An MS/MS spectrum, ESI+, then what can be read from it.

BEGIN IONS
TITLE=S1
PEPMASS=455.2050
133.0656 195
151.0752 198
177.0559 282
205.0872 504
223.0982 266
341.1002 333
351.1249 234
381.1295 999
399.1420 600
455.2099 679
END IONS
Likely formula C26H30O7 ([M+H]+, ion C26H31O7+). A better scan would help confirm this. (p = 0.77). Observed at 387 s.
Assigned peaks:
  133.0656: C9H9O+
  151.0752: C9H11O2+
  177.0559: C10H9O3+
  205.0872: C12H13O3+
  223.0982: C12H15O4+
  341.1002: C19H17O6+
  351.1249: C21H19O5+
  381.1295: C22H21O6+ (C4H10O lost)
  399.1420: C22H23O7+ (C4H8 lost)
  455.2099: C26H31O7+ precursor

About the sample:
Source given for the study: unidentified soil organisms
Acquired on: TripleTOF 5600
Sample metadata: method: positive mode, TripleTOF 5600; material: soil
Data set: Nitrogen deposition soil samples
Repository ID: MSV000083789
